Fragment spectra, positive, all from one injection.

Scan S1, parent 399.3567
m=296.2928 i=999 C19H38NO+
m=379.3141 i=227
m=297.2987 i=154
m=236.0666 i=70
m=136.0560 i=61
m=315.1617 i=59
m=152.8695 i=52
m=237.9585 i=48
m=115.9812 i=47
m=157.0394 i=46
m=382.2275 i=46
m=339.1747 i=45
m=380.3069 i=45
m=182.1479 i=44
m=285.0413 i=43
m=385.0223 i=42
m=300.9507 i=42
m=311.2946 i=42 C20H39O2+ (loss of C3H8N2O)
m=311.7620 i=42
m=205.8927 i=41
m=298.2945 i=40
Identity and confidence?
Likely pendecamaine, CCCCCCCCCCCCCCCC(=O)NCCC[N+](C)(C)CC(=O)[O-] or a close isomer (C23H46N2O3, [M+H]+). Estimated probability 0.73. Retention 6.7 min.
Chance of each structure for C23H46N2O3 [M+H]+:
pendecamaine, CCCCCCCCCCCCCCCC(=O)NCCC[N+](C)(C)CC(=O)[O-]: 0.73
none of these: 0.27

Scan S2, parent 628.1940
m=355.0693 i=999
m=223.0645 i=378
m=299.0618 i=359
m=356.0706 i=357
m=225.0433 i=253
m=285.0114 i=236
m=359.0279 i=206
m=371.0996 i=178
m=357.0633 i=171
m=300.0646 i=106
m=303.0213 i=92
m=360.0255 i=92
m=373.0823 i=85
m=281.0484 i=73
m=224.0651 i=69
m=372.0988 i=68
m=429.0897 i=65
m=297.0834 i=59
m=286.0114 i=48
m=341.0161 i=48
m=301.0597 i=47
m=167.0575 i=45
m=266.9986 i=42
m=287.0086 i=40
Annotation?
Reads as siloxane background ion. Estimated probability 0.95. Retention 9.5 min.

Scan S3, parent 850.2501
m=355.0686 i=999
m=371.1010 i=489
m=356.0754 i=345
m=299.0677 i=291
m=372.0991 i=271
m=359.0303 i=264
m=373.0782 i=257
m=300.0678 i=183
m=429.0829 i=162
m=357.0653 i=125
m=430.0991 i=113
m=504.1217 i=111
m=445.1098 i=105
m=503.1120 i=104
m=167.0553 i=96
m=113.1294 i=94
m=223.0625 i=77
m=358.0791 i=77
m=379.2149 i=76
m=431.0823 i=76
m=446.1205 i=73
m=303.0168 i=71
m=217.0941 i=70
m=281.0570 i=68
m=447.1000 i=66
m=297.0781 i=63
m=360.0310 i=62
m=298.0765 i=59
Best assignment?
Reads as siloxane background ion. This scan alone may not settle the call. Estimated probability 0.93. Retention 11.4 min.

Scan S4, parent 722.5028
m=291.2322 i=999 C19H31O2+
m=722.5067 i=526 precursor
m=133.0862 i=483 C6H13O3+
m=705.4797 i=360 C37H69O12+ (loss of NH3)
m=247.2047 i=349 C17H27O+
m=177.1122 i=208 C8H17O4+
m=335.2593 i=191 C21H35O3+
m=719.4865 i=162
m=273.2219 i=157 C19H29O+
m=706.4781 i=133 C36H68NO12+ (loss of CH4)
m=235.1306 i=122 C14H19O3+
m=209.1131 i=109
m=248.2049 i=103
m=165.0873 i=97
m=121.0636 i=95 C8H9O+
m=87.0460 i=94
m=292.2312 i=92
m=720.4903 i=86
m=579.3289 i=84
m=221.1413 i=80
m=127.1441 i=65
m=279.1548 i=63
m=131.0670 i=60
m=219.1262 i=59
m=265.1622 i=56 C12H25O6+
m=245.1895 i=51 C17H25O+
m=317.2456 i=51 C21H33O2+
m=167.1098 i=50
Identity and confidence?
Tentatively CCCCCCCCCc1ccc(OCCOCCOCCOCCOCCOCCOCCOCCOCCOCCOCCO)cc1 or a related isomer (C37H68O12, [M+NH4]+). Estimated probability 0.51. Retention 7.3 min.
Chance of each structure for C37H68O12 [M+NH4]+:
CCCCCCCCCc1ccc(OCCOCCOCCOCCOCCOCCOCCOCCOCCOCCOCCO)cc1: 0.27
CCCCCCC(C)(C)c1ccc(OCCOCCOCCOCCOCCOCCOCCOCCOCCOCCOCCO)cc1: 0.14
CCC(C)CCC(CC)c1ccc(OCCOCCOCCOCCOCCOCCOCCOCCOCCOCCOCCO)cc1: 0.03
none of these: 0.56

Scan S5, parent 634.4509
m=291.2332 i=999 C19H31O2+
m=247.2038 i=724 C17H27O+
m=133.0851 i=624 C6H13O3+
m=165.0915 i=243 C10H13O2+
m=617.4243 i=213 C33H61O10+ (loss of NH3)
m=634.4429 i=199
m=177.1120 i=189 C8H17O4+
m=121.0649 i=146 C8H9O+
m=209.1180 i=128 C12H17O3+
m=273.2241 i=127
m=167.1035 i=121
m=175.0965 i=120 C8H15O4+
m=335.2576 i=115 C21H35O3+
m=292.2368 i=115
m=289.2502 i=110 C20H33O+
m=297.1690 i=110 C16H25O5+
m=119.0462 i=109
m=149.0945 i=97 C10H13O+
m=248.2064 i=82
m=211.1271 i=76
m=147.0828 i=75
m=191.1079 i=75 C12H15O2+
m=87.0422 i=75
m=577.9868 i=74
m=473.1848 i=73
m=163.1105 i=73 C11H15O+
m=528.9333 i=66
m=107.0878 i=65
Identity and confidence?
Tentatively Nonoxynol-9, CCCCCCCCCc1ccc(OCCOCCOCCOCCOCCOCCOCCOCCOCCO)cc1 (C33H60O10, [M+NH4]+). Class: Phenol ethers. Estimated probability 0.51. Retention 7.3 min.
Chance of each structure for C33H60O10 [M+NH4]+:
Nonoxynol-9, CCCCCCCCCc1ccc(OCCOCCOCCOCCOCCOCCOCCOCCOCCO)cc1: 0.51
CCC(C)CCC(CC)c1ccc(OCCOCCOCCOCCOCCOCCOCCOCCOCCO)cc1: 0.07
CCC(C)CC(C)(CC)c1ccc(OCCOCCOCCOCCOCCOCCOCCOCCOCCO)cc1: 0.06
CCCCCCC(C)(C)c1ccc(OCCOCCOCCOCCOCCOCCOCCOCCOCCO)cc1: 0.05
none of these: 0.31

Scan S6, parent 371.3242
m=268.2621 i=999 C17H34NO+
m=269.2662 i=178
m=95.0864 i=115 C7H11+
m=351.1543 i=88
m=159.0062 i=69
m=310.1530 i=68
m=213.0342 i=64
m=237.1817 i=62
m=219.8991 i=60
m=178.9703 i=59
m=191.0557 i=59
m=193.2321 i=58
m=121.9632 i=57
m=167.9674 i=56
m=237.9365 i=55
m=270.2690 i=55
m=246.0997 i=51
m=259.1684 i=51
m=251.0509 i=48
m=220.8732 i=46
m=232.9279 i=46
m=293.9750 i=46
m=296.9572 i=46
m=289.0013 i=46
m=271.1696 i=45
m=315.8476 i=44
m=150.9795 i=44
m=145.0447 i=43
Identity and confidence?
Ion formula C21H43N2O3+; adduct and structure open. This scan alone may not settle the call. Estimated probability 0.94. Retention 6.1 min.

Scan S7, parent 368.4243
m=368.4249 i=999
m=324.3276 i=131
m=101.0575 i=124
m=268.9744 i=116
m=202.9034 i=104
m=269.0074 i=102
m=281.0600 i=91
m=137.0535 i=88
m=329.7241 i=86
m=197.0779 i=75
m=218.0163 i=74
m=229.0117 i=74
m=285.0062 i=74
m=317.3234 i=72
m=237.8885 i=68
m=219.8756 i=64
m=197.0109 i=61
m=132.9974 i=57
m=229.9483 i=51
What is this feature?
Ion formula C25H54N+; adduct and structure open. This scan alone may not settle the call. Retention 8.9 min.

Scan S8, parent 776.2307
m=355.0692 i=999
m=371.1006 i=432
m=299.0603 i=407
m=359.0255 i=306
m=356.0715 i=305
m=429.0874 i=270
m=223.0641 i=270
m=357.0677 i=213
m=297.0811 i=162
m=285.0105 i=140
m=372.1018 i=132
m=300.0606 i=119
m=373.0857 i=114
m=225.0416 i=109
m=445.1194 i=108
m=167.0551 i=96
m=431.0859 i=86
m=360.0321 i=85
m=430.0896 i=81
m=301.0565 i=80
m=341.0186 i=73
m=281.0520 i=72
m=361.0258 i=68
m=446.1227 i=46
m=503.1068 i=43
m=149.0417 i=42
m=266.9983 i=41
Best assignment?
Reads as siloxane background ion. Estimated probability 0.95. Retention 10.7 min.

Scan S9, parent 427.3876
m=324.3261 i=999 C21H42NO+
m=325.3271 i=251
m=386.8389 i=107
m=311.2874 i=101
m=202.9050 i=80
m=151.1463 i=64 C11H19+
m=409.2437 i=64
m=182.0031 i=63
m=372.0406 i=62
m=241.0097 i=62
m=151.0273 i=61
m=238.9433 i=60
m=123.0810 i=58 C8H11O+
m=411.4090 i=56
m=356.1935 i=54
m=125.1276 i=54
m=268.9588 i=53
m=109.0971 i=52
m=205.0326 i=52
m=273.1304 i=51
m=108.9918 i=50
m=360.8451 i=49
m=131.9755 i=49
m=262.9141 i=48
m=98.8953 i=46
m=324.0582 i=46
m=367.1987 i=46
m=125.0691 i=45 C6H9N2O+
Identity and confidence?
Likely formula C25H50N2O3 ([M+H]+, ion C25H51N2O3+). Class: Carboxylic acids and derivatives. Estimated probability 0.89. Retention 7.5 min.
Chance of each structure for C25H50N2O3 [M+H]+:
carboxymethyl-dimethyl-[3-(octadecanoylamino)propyl]azanium, CCCCCCCCCCCCCCCCCC(=O)NCCC[N+](C)(C)CC(=O)[O-]: 0.38
CC(C)CCCCCCCCCCCCCCC(=O)NCCC[N+](C)(C)CC(=O)[O-]: 0.06
none of these: 0.56

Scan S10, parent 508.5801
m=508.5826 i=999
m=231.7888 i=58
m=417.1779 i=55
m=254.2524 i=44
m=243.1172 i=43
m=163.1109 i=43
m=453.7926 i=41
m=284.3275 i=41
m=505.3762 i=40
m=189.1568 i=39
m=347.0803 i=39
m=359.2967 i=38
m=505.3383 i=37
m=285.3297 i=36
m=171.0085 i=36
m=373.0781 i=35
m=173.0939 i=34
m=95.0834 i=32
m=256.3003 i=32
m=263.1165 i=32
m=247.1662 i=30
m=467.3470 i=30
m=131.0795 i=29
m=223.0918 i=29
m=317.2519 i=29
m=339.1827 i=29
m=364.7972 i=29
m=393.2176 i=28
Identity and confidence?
Tentative composition C35H74N+. This scan alone may not settle the call. Retention 10.4 min.

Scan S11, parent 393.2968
m=393.2969 i=999 precursor
m=281.1709 i=107 C14H26NaO4+
m=149.0216 i=79
m=150.0252 i=24
m=112.0509 i=23
m=169.0488 i=18
m=111.0447 i=17 C6H7O2+
m=149.0987 i=16
m=93.0382 i=16
m=121.0697 i=16
m=130.0586 i=15
m=282.1747 i=14
m=149.0678 i=13
m=171.0108 i=12
m=281.2293 i=12
m=294.1147 i=12
m=83.0488 i=11 C5H7O+
m=231.1480 i=11
m=234.1018 i=11
m=294.1437 i=11
m=148.0880 i=10
m=104.0741 i=9
m=147.0844 i=8
m=254.2088 i=8
m=172.0848 i=8
Identity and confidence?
Likely formula C22H42O4 ([M+Na]+, ion C22H42NaO4+). Class: Fatty Acyls. Estimated probability 0.79. Retention 9.8 min.
Chance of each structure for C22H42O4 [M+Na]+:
Di(2-ethylhexyl) adipate, CCCCC(CC)COC(=O)CCCCC(=O)OCC(CC)CCCC: 0.38
Dioctyl adipate, CCCCCCCCOC(=O)CCCCC(=O)OCCCCCCCC: 0.06
dioctan-2-yl hexanedioate, CCCCCCC(C)OC(=O)CCCCC(=O)OC(C)CCCCCC: 0.05
none of these: 0.51

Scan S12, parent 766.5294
m=291.2299 i=999 C19H31O2+
m=766.5291 i=776 precursor
m=247.2051 i=507 C17H27O+
m=133.0839 i=404
m=749.4995 i=361 C39H73O13+ (loss of NH3)
m=177.1124 i=249 C8H17O4+
m=221.1375 i=221 C10H21O5+
m=248.2111 i=196
m=209.1197 i=177
m=89.0587 i=157 C4H9O2+
m=255.1600 i=154 C14H23O4+
m=335.2559 i=144 C21H35O3+
m=131.0695 i=141 C6H11O3+
m=750.5033 i=137
m=175.0971 i=129 C8H15O4+
m=149.0967 i=106 C10H13O+
m=622.0958 i=104
m=292.2330 i=103
m=274.2302 i=97
m=121.0659 i=94 C8H9O+
m=317.2534 i=91
m=87.0424 i=87 C4H7O2+
m=117.0943 i=84
m=713.3739 i=84
m=147.0834 i=82
m=309.1881 i=79 C14H29O7+
m=251.1376 i=77
m=189.0894 i=76 C12H13O2+
Best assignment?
Tentative composition C39H76NO13+. Estimated probability 0.59. Retention 7.2 min.
Chance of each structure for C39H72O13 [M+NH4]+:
CCCCCCCCCc1ccc(OCCOCCOCCOCCOCCOCCOCCOCCOCCOCCOCCOCCO)cc1: 0.48
none of these: 0.52

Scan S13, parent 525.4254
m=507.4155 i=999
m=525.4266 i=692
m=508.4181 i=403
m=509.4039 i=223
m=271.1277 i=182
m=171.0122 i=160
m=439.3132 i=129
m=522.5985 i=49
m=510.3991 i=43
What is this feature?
Precursor loses H2O to 507.4155. Candidate ion formulas, none certain: C30H57N2O5+ (score 0.62, explains 71%). Top candidate: [M+H]+ of C30H56N2O5. If C30H57N2O5+: fragment formulas: 507.4155 C30H55N2O4+, 439.3132 C24H43N2O5+, 271.1277 C12H19N2O5+. Retention 11.9 min.

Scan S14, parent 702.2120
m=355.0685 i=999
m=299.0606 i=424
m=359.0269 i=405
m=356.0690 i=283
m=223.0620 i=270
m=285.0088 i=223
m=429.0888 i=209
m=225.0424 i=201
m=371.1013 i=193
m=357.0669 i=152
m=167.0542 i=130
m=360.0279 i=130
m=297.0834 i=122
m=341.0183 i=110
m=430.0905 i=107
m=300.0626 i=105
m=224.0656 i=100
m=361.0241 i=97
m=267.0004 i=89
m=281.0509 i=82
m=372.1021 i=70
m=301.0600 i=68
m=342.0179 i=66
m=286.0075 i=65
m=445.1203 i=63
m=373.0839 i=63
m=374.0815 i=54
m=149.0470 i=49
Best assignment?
Reads as siloxane background ion. Estimated probability 0.95. Retention 10.1 min.

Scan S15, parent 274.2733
m=274.2734 i=999 precursor
m=256.2611 i=226 C16H34NO+ (loss of H2O)
m=102.0917 i=119 C5H12NO+
m=88.0767 i=81 C4H10NO+
m=257.2656 i=66
m=106.0875 i=53 C4H12NO2+
m=230.2455 i=44 C14H32NO+ (loss of C2H4O)
m=234.9632 i=43
m=86.0641 i=37
m=212.2368 i=37 C14H30N+ (loss of C2H6O2)
m=187.1220 i=35
m=116.9105 i=34
m=105.0436 i=31
m=227.9525 i=28
m=163.0446 i=28
m=216.9845 i=28
m=104.0687 i=25
m=193.0596 i=24
m=231.2448 i=23
m=214.9458 i=23
m=159.0452 i=22
m=139.0019 i=22
m=174.0930 i=21
m=150.0533 i=20
m=188.0770 i=20
m=148.0868 i=20
m=219.1444 i=20
m=204.9416 i=19
Annotation?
Likely formula C16H35NO2 ([M+H]+, ion C16H36NO2+). Estimated probability 0.88. Retention 5.6 min.
Chance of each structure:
Lauryldiethanolamine, CCCCCCCCCCCCN(CCO)CCO as [M+H]+: 0.25
Palmitic acid, CCCCCCCCCCCCCCCC(=O)O as [M+NH4]+: 0.21
none of these: 0.54

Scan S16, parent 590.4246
m=247.2059 i=999 C17H27O+
m=291.2335 i=655 C19H31O2+
m=133.0863 i=481
m=89.0601 i=296
m=248.2135 i=257
m=292.2388 i=228
m=573.3997 i=214 C31H57O9+ (loss of NH3)
m=273.2194 i=147 C19H29O+
m=177.1092 i=119
m=135.1162 i=111 C10H15+
m=447.2552 i=106 C22H39O9+
m=165.0929 i=100
m=191.1047 i=92 C12H15O2+
m=207.1351 i=82
m=193.1220 i=75 C12H17O2+
m=163.1069 i=74
m=265.1651 i=73 C12H25O6+
m=574.4042 i=73
m=255.1629 i=70
m=121.0685 i=67
m=271.1547 i=67 C14H23O5+
m=319.9572 i=66
m=87.0797 i=63 C5H11O+
m=309.1878 i=63 C14H29O7+
m=487.3722 i=62
m=131.0671 i=60
m=167.1024 i=60
m=242.1561 i=59
What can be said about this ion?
Tentatively CCCCCCCCCc1ccc(OCCOCCOCCOCCOCCOCCOCCOCCO)cc1 or a related isomer (C31H56O9, [M+NH4]+). Class: Benzene and substituted derivatives. Estimated probability 0.52. Retention 7.3 min.
Chance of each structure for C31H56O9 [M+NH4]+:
CCCCCCC(C)(C)c1ccc(OCCOCCOCCOCCOCCOCCOCCOCCO)cc1: 0.19
CCCCCCCCCc1ccc(OCCOCCOCCOCCOCCOCCOCCOCCO)cc1: 0.19
none of these: 0.62

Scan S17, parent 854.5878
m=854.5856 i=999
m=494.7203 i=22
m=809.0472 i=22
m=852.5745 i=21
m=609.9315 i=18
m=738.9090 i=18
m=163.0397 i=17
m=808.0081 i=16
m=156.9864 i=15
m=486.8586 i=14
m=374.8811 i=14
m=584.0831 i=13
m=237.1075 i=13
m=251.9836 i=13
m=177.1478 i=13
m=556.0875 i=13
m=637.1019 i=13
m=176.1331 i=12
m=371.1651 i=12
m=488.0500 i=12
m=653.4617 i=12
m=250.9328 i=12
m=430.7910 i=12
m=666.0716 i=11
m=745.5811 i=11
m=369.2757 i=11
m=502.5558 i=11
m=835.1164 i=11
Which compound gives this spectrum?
Tentative composition C45H86NNaO10P+. This ion alone may not settle the call. Retention 6.7 min.

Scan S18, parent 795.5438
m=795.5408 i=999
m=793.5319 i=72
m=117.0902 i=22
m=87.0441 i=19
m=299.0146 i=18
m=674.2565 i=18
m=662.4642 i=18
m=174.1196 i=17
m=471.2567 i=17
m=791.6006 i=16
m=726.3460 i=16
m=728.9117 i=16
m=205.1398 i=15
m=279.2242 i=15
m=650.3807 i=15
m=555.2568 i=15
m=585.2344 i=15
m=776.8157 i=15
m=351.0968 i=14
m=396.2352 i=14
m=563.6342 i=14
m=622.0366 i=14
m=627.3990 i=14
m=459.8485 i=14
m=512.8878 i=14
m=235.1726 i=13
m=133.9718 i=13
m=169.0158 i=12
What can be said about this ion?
Ion formula C39H80NaO14+; adduct and structure open. This ion alone may not settle the call. Retention 6.5 min.

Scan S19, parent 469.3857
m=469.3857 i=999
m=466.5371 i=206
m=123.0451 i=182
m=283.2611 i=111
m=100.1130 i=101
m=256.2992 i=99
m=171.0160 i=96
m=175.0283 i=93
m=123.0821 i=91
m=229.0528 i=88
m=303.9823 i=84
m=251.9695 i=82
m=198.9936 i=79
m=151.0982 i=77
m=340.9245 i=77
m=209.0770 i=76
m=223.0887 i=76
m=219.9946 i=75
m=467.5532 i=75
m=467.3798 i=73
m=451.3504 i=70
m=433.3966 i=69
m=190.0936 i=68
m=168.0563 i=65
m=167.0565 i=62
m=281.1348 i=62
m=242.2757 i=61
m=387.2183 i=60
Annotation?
Tentative composition C26H54NaO5+. This ion alone may not settle the call. Retention 10.1 min.

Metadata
Source: Homo sapiens
Instrument: maXis
Sample metadata: blank injection
Extract: ethyl acetate and methanol
Material: sputum
Method: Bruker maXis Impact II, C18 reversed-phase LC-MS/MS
Clinical group: cystic fibrosis
Study: Longitudinal CF Sputum Samples
